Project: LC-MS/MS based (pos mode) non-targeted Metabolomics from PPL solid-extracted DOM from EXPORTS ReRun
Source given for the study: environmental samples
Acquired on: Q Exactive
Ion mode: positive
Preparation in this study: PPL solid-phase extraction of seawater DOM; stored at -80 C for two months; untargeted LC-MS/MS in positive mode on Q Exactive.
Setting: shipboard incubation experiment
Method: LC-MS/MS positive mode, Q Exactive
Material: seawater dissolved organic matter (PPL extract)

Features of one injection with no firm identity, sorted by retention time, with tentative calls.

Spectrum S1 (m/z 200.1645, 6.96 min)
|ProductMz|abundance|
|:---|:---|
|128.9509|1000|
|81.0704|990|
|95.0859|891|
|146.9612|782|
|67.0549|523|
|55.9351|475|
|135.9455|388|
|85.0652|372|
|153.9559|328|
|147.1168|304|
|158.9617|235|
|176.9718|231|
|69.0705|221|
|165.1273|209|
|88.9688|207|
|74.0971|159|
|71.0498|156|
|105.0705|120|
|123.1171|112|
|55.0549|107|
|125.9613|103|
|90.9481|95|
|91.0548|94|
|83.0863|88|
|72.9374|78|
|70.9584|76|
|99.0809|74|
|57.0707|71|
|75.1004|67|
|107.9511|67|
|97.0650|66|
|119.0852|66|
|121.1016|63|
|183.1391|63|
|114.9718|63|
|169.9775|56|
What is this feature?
Tentative composition C11H22NO2+.
Fragment ions: 55.0549 C4H7+; 57.0707 C4H9+; 67.0549 C5H7+; 69.0705 C5H9+; 71.0498 C4H7O+; 81.0704 C6H9+; 83.0863 C6H11+; 85.0652 C5H9O+; 91.0548 C7H7+; 95.0859 C7H11+; 97.0650 C6H9O+; 99.0809 C6H11O+; 105.0705 C8H9+; 119.0852 C9H11+; 121.1016 C9H13+; 123.1171 C9H15+; 147.1168 C11H15+; 165.1273 C11H17O+; 183.1391 C11H19O2+

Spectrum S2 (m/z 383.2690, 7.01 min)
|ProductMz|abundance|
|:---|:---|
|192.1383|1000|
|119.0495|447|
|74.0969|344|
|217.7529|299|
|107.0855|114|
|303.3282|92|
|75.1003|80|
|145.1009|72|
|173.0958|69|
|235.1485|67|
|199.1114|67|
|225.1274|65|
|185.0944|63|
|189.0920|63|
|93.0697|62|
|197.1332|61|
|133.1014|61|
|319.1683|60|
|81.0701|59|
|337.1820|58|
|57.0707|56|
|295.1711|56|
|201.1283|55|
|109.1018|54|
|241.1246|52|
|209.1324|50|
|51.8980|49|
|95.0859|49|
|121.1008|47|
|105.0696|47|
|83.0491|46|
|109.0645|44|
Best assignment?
The ion is C24H35N2O2+. This scan alone may not settle the call.
Fragment ions: 57.0707 C4H9+; 74.0969 C4H12N+; 81.0701 C6H9+; 83.0491 C5H7O+; 93.0697 C7H9+; 95.0859 C7H11+; 105.0696 C8H9+; 107.0855 C8H11+; 109.0645 C7H9O+; 109.1018 C8H13+; 119.0495 C8H7O+; 121.1008 C9H13+; 133.1014 C10H13+; 145.1009 C11H13+; 173.0958 C12H13O+; 189.0920 C12H13O2+; 192.1383 C12H18NO+; 197.1332 C15H17+; 199.1114 C14H15O+; 201.1283 C14H17O+; 209.1324 C16H17+; 225.1274 C16H17O+; 235.1485 C18H19+

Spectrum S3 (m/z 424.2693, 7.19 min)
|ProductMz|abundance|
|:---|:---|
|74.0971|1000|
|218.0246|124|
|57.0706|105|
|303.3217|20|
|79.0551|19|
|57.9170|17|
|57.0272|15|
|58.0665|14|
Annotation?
Tentative composition C23H38NO6+. This scan alone may not settle the call.
Fragment ions: 57.0706 C4H9+; 74.0971 C4H12N+

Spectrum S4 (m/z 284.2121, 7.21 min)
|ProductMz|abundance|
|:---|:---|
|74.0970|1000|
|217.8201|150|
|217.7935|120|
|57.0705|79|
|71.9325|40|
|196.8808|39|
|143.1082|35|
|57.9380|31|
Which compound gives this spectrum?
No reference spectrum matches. Ranked ion formulas (unconfirmed): C18H26N3+, score 0.63. Top candidate: [M+H]+ of C18H25N3. If C18H26N3+: peaks explained: 74.0970 C4H12N+, 57.0705 C4H9+.

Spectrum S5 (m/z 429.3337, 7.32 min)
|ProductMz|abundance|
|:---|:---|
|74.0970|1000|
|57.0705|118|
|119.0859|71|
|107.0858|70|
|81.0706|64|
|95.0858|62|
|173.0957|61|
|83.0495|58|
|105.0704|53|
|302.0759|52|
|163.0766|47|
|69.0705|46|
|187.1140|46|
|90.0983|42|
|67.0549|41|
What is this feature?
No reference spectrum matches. No formula scored well. By mass alone: 119.0859 C9H11+, 107.0858 C8H11+, 105.0704 C8H9+, 95.0858 C7H11+, 83.0495 C5H7O+, 81.0706 C6H9+, 74.0970 C4H12N+, 57.0705 C4H9+.

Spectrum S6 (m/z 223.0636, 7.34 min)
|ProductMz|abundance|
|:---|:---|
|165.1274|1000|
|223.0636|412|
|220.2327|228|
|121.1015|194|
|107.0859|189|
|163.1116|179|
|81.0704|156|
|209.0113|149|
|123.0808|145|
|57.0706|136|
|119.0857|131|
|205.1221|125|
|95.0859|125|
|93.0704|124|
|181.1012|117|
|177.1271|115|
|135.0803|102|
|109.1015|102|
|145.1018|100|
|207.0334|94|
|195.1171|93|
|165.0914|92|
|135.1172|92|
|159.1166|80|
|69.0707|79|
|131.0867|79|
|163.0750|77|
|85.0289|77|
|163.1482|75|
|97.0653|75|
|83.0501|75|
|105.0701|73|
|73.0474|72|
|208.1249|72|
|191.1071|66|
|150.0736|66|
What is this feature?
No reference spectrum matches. No formula scored well. By mass alone: 119.0857 C9H11+, 107.0859 C8H11+, 105.0701 C8H9+, 97.0653 C6H9O+, 95.0859 C7H11+, 93.0704 C7H9+, 85.0289 C4H5O2+, 81.0704 C6H9+.

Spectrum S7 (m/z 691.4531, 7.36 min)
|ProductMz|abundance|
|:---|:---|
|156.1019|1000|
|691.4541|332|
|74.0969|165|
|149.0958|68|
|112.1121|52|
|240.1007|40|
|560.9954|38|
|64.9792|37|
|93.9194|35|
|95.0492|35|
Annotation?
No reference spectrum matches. No formula scored well. By mass alone: 156.1019 C8H14NO2+, 112.1121 C7H14N+, 74.0969 C4H12N+.

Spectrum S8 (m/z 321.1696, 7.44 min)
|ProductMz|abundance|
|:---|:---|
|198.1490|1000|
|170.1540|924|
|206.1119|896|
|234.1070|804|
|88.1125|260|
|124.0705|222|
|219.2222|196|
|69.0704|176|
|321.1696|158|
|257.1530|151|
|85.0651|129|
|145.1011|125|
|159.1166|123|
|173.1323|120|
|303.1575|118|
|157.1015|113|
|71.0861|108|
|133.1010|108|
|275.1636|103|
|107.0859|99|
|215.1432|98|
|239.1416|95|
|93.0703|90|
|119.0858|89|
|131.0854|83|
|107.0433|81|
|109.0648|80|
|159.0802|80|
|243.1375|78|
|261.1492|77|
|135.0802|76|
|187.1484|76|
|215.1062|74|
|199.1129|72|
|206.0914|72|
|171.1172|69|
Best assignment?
Tentative composition C18H25O5+. The call may need more than this one scan. Some main peaks are unassigned, so the spectrum may be mixed.

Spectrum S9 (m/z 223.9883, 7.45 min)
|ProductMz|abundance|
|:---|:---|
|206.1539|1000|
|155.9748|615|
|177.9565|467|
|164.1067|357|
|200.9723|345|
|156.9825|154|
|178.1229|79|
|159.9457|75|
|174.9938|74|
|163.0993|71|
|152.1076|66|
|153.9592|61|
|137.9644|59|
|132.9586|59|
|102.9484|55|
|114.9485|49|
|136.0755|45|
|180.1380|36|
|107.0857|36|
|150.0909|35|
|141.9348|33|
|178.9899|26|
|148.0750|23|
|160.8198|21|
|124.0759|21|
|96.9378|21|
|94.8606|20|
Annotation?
Likely inorganic or metal-containing ion.

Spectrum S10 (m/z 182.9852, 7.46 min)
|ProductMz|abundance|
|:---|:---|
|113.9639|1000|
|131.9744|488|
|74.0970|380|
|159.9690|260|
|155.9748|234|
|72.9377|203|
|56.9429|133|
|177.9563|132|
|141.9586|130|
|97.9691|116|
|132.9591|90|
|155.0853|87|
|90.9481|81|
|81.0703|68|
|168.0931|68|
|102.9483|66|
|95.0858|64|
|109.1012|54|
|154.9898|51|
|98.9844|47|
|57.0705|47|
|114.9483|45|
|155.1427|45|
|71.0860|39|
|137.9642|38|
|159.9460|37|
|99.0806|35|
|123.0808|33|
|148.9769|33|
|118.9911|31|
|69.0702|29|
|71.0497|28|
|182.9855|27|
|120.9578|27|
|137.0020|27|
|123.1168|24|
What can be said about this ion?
Likely inorganic or metal-containing ion.

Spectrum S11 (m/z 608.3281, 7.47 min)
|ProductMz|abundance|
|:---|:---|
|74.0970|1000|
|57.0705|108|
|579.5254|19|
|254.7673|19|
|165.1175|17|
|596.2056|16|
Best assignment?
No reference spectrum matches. Ranked ion formulas (unconfirmed): C28H50NO13+, score 0.68. By mass alone: 74.0970 C4H12N+, 57.0705 C4H9+.

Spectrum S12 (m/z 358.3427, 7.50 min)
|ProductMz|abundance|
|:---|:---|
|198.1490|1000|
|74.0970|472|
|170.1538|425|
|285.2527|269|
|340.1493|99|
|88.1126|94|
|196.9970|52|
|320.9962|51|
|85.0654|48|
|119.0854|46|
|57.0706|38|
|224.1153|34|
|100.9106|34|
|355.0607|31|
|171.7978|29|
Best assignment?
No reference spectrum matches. No formula scored well. By mass alone: 88.1126 C5H14N+, 74.0970 C4H12N+.

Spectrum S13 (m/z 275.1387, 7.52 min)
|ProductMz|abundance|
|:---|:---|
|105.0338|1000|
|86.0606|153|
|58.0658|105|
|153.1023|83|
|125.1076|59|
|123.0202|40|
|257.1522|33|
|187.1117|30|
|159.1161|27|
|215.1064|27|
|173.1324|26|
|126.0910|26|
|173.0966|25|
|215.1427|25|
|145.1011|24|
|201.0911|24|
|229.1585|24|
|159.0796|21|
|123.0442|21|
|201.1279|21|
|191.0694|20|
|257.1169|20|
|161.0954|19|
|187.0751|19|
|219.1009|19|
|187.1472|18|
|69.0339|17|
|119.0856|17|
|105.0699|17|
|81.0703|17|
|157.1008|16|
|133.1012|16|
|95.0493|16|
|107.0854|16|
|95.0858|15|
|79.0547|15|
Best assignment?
Ion C15H19N2O3+, likely [M+H]+ of C15H18N2O3; structure open. Another ion of the same compound would help confirm this.
Fragment ions: 58.0658 C3H8N+; 86.0606 C4H8NO+; 105.0338 C7H5O+; 125.1076 C7H13N2+; 153.1023 C8H13N2O+

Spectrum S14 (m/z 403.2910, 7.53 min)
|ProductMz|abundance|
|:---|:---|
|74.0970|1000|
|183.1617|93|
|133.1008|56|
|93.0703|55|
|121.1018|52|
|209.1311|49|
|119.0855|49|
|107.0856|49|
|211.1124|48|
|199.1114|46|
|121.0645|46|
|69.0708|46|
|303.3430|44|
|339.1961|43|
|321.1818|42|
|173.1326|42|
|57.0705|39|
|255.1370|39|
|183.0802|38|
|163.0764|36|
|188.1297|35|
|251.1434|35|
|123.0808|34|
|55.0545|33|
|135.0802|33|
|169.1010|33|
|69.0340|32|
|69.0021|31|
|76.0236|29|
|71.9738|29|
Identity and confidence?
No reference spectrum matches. No formula scored well. By mass alone: 121.1018 C9H13+, 93.0703 C7H9+, 74.0970 C4H12N+.

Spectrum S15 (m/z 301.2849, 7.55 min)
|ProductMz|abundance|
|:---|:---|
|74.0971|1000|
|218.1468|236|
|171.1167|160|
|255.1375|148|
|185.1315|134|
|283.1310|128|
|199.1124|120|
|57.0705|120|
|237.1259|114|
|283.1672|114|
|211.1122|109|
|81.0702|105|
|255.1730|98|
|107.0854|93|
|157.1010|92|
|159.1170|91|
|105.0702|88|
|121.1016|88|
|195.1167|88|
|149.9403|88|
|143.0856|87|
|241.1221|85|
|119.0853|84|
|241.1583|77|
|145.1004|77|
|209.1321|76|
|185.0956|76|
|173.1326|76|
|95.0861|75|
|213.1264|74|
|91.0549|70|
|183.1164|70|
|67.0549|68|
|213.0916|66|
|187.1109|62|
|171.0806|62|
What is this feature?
Tentative composition C17H37N2O2+. This scan alone may not settle the call.

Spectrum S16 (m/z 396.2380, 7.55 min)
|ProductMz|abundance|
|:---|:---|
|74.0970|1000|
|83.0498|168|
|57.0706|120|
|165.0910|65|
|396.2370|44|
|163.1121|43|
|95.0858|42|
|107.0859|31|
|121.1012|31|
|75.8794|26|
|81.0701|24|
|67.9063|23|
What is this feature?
Tentative composition C21H34NO6+.
Fragment ions: 57.0706 C4H9+; 74.0970 C4H12N+; 83.0498 C5H7O+; 95.0858 C7H11+; 163.1121 C11H15O+; 165.0910 C10H13O2+; 396.2370 C21H34NO6+ (precursor)
